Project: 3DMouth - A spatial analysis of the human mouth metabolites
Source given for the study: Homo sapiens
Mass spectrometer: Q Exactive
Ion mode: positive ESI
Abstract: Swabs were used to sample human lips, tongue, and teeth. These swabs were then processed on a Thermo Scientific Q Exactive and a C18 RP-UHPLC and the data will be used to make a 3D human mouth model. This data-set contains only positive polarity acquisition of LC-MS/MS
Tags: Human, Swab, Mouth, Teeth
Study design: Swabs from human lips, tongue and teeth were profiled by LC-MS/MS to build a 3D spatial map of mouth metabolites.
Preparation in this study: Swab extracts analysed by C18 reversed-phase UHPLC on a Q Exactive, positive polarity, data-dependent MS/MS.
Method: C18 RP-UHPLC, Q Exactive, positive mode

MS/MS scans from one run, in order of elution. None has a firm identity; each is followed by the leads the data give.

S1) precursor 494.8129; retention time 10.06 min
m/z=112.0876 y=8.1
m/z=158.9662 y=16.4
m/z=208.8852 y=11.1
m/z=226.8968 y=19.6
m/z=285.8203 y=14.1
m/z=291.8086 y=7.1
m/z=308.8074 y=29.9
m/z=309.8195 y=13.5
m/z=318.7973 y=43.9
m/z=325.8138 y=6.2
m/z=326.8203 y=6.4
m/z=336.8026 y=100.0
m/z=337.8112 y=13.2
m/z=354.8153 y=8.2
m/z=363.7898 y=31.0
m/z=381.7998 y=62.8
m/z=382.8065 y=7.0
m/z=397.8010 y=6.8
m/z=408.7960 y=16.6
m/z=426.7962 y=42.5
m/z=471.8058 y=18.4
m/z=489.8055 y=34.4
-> Likely inorganic or metal-containing ion.

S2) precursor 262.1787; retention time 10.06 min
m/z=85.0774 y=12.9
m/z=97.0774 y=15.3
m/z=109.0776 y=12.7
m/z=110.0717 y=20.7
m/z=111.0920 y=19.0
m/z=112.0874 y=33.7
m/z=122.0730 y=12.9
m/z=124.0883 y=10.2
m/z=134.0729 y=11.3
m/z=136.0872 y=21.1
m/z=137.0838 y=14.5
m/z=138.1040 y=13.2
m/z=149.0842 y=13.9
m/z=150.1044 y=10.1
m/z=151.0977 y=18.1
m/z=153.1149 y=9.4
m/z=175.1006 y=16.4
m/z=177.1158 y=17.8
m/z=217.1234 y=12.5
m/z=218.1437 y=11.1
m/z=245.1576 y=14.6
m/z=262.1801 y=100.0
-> Tentative composition C16H24NO2+.

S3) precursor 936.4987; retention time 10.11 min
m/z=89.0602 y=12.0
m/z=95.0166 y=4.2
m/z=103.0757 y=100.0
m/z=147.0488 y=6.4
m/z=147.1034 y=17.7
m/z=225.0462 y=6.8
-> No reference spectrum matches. No formula scored well. By mass alone: 103.0757 C5H11O2+, 89.0602 C4H9O2+.

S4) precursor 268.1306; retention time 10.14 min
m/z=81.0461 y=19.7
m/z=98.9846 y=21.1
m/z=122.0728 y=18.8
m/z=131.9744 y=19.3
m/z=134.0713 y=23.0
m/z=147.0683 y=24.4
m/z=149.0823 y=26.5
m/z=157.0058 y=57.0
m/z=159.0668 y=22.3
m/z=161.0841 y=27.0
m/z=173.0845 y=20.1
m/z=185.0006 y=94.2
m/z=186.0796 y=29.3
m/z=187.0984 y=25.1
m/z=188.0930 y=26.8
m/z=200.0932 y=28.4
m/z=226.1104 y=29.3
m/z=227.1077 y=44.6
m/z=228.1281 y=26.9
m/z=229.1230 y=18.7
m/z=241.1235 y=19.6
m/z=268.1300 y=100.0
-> Probably not a sample metabolite as such: calcium adduct ion, CaC9H23N3O2Na+.

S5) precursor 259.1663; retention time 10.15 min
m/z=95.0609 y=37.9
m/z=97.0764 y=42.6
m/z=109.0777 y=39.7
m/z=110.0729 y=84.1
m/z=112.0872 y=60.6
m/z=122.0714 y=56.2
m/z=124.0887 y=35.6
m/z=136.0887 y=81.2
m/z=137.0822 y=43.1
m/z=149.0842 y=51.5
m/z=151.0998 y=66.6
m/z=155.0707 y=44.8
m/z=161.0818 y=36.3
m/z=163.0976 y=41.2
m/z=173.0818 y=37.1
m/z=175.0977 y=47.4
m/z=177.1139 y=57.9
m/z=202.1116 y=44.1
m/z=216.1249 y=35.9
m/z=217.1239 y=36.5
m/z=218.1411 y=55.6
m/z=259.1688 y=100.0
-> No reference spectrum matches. No formula scored well. By mass alone: 163.0976 C7H15O4+, 155.0707 C8H11O3+, 122.0714 C6H8N3+, 112.0872 C5H10N3+, 97.0764 C5H9N2+.

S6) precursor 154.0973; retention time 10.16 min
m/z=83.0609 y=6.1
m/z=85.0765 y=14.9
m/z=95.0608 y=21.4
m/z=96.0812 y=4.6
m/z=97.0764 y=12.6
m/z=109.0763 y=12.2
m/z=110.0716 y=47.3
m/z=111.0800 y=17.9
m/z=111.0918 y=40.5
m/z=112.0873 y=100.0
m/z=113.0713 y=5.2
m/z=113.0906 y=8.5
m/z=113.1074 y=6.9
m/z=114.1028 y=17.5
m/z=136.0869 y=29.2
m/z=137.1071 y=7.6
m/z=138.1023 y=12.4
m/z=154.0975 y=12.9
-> Assigned ions: 112.0873 C5H10N3+, 111.0918 C6H11N2+, 110.0716 C5H8N3+. Tentatively N-Acetylhistamine, CC(=O)NCCc1c[nH]cn1 (C7H11N3O, [M+H]+).
Structure candidates for C7H11N3O [M+H]+, most likely first: N-Acetylhistamine, CC(=O)NCCc1c[nH]cn1, p=56%; not listed, p=44%

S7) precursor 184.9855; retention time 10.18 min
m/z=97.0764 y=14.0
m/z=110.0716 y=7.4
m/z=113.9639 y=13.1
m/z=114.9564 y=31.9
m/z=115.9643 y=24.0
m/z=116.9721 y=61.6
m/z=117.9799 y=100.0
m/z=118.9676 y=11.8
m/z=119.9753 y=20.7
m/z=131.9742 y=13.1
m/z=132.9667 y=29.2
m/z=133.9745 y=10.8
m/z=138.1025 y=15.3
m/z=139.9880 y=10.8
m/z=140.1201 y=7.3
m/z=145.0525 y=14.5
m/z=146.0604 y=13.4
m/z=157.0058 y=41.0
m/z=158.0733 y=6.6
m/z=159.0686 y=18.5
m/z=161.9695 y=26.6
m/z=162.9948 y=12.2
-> Likely inorganic or metal-containing ion.

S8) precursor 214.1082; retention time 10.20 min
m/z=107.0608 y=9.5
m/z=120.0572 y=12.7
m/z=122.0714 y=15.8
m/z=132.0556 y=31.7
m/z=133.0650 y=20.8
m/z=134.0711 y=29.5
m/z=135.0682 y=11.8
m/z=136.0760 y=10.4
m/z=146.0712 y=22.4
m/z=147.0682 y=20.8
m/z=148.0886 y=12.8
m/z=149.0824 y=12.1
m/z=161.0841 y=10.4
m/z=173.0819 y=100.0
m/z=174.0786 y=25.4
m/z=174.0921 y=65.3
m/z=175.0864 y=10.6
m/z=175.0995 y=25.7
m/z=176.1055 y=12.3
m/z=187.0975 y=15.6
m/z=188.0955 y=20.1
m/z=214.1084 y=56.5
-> Tentative composition C11H12N5+. The call may need more than this one scan.

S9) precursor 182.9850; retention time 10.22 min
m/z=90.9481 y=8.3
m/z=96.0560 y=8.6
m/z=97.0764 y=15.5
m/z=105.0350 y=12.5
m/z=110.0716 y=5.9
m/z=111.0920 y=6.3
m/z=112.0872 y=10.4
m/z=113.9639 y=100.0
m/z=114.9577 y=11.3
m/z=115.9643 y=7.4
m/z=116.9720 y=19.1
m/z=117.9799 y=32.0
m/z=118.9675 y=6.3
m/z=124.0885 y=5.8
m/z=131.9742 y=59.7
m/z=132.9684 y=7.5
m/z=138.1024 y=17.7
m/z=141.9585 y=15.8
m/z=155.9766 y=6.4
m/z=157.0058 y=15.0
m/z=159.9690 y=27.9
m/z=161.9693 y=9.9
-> Likely inorganic or metal-containing ion.

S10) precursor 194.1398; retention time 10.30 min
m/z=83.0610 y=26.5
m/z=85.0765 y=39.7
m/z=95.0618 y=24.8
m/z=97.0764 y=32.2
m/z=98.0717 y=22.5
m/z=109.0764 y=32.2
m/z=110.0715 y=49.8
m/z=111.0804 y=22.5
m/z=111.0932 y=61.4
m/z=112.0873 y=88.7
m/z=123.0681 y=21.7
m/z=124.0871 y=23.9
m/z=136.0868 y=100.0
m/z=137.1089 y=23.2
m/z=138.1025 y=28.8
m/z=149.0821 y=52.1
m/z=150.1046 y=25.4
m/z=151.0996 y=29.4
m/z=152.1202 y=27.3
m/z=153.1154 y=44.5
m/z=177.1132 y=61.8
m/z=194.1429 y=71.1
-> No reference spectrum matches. No formula scored well. Neutral losses: NH3 to 177.1132, C2H7N to 149.0821. By mass alone: 112.0873 C5H10N3+, 110.0715 C5H8N3+, 109.0764 C6H9N2+, 97.0764 C5H9N2+, 85.0765 C4H9N2+.

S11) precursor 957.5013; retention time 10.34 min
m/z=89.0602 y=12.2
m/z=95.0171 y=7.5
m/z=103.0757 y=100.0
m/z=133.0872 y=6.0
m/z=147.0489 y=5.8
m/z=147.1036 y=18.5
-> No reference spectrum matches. No formula scored well. By mass alone: 133.0872 C6H13O3+, 103.0757 C5H11O2+, 89.0602 C4H9O2+.

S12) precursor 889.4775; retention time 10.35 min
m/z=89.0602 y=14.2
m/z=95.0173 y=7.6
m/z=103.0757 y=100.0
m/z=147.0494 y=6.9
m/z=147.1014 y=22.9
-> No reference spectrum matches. No formula scored well. By mass alone: 103.0757 C5H11O2+, 89.0602 C4H9O2+.

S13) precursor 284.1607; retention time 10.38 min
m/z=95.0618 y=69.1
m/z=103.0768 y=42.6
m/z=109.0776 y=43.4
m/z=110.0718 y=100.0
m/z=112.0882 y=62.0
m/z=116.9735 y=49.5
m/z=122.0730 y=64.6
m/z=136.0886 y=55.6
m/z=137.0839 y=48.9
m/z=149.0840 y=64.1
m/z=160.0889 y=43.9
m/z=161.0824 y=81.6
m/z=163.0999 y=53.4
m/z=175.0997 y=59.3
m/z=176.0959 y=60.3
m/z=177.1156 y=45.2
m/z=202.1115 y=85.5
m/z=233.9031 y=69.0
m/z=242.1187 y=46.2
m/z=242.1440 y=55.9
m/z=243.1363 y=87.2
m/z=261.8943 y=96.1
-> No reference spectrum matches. No formula scored well. By mass alone: 110.0718 C5H8N3+.

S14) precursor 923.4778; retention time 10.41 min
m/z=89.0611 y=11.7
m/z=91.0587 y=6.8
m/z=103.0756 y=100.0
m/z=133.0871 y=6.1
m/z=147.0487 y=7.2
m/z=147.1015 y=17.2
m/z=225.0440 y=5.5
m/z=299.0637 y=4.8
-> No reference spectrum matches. No formula scored well. By mass alone: 133.0871 C6H13O3+, 103.0756 C5H11O2+.

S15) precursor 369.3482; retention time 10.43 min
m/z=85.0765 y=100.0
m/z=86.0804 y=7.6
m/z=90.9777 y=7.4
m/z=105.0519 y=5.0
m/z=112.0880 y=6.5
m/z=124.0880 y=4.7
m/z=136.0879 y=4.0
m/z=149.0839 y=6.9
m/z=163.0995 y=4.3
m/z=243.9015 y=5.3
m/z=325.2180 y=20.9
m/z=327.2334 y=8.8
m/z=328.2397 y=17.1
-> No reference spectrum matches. Formula candidates: C22H45N2O2+ (score 0.09, explains 33%). By mass alone: 85.0765 C4H9N2+.

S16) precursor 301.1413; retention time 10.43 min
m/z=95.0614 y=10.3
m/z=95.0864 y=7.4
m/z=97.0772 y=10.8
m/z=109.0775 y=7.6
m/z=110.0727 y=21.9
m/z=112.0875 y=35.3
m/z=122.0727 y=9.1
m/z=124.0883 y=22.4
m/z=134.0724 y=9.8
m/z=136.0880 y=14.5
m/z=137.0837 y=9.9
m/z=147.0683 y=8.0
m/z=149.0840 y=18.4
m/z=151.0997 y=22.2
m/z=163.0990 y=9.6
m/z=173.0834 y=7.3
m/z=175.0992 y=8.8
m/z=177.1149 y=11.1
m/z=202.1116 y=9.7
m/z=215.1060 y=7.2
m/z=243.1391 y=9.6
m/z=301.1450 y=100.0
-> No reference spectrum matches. No formula scored well. By mass alone: 112.0875 C5H10N3+, 95.0864 C7H11+, 95.0614 C5H7N2+.

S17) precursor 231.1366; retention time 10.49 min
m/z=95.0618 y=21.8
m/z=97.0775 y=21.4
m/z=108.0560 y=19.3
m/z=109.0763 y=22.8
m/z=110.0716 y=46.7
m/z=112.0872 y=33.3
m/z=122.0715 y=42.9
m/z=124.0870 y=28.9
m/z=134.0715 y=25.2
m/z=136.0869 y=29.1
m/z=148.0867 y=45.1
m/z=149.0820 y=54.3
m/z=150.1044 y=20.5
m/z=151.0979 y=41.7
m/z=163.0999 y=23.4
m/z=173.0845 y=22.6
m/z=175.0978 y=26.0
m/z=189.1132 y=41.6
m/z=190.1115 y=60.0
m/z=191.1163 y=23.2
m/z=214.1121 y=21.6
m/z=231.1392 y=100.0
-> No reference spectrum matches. No formula scored well. Neutral losses: NH3 to 214.1121. By mass alone: 134.0715 C7H8N3+, 124.0870 C6H10N3+, 122.0715 C6H8N3+, 112.0872 C5H10N3+, 110.0716 C5H8N3+.

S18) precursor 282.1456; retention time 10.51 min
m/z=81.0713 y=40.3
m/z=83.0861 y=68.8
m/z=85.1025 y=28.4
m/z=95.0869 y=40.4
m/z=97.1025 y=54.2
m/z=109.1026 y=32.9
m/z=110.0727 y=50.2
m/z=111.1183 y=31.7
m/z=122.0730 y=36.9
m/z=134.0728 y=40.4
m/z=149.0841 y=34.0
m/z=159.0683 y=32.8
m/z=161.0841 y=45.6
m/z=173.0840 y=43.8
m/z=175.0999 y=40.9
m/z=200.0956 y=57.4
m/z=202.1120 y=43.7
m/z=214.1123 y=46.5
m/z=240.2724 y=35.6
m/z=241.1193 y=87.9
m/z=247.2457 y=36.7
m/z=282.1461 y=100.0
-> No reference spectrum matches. No formula scored well. By mass alone: 83.0861 C6H11+.

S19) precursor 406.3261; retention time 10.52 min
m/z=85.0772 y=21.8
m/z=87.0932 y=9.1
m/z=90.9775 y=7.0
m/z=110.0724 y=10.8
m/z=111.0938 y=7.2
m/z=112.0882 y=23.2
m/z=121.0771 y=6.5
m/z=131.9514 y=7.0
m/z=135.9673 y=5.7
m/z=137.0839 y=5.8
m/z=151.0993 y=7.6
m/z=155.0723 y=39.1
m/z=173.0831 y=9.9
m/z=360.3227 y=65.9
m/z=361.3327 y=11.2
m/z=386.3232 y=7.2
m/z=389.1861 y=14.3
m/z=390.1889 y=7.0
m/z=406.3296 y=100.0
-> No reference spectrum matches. No formula scored well. Neutral losses: HF to 386.3232, CH2O2 to 360.3227. By mass alone: 173.0831 C9H9N4+, 121.0771 C7H9N2+.

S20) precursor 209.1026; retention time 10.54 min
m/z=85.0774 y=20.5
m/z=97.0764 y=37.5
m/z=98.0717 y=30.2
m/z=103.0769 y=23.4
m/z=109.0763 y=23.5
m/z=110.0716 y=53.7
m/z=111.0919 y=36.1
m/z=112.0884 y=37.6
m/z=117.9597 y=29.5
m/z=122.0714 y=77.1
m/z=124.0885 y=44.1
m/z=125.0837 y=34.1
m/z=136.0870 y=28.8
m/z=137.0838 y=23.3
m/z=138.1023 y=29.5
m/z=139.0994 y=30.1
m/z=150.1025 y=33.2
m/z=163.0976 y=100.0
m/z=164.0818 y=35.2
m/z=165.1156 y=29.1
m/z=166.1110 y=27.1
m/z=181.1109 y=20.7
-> Fragment formulas: 122.0714 C6H8N3+, 111.0919 C6H11N2+, 110.0716 C5H8N3+, 97.0764 C5H9N2+. Tentative composition C9H13N4O2+.

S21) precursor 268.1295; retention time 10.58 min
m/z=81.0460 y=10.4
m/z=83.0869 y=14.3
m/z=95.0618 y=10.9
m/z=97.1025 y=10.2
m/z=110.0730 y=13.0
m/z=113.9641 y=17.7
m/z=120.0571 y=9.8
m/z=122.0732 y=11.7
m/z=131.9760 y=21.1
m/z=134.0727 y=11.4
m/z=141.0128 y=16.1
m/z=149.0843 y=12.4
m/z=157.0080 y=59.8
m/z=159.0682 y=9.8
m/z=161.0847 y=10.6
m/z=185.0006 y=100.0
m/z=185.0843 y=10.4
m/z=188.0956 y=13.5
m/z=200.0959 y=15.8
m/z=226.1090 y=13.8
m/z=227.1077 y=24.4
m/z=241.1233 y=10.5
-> Probably not a sample metabolite as such: calcium adduct ion, CaC9H23N3O2Na+.

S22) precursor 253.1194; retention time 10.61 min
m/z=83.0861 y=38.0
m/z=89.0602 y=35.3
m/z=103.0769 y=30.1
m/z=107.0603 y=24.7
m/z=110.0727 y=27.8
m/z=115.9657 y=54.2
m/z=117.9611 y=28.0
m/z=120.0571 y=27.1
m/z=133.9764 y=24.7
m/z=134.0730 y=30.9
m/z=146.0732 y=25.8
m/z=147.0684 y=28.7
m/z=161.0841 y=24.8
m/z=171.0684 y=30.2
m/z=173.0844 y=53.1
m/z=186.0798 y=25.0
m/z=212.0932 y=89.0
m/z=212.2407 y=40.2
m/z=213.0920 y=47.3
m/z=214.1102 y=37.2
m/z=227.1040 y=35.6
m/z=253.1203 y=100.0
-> Probably not a sample metabolite as such: calcium adduct ion, CaC9H22N2O2Na+.
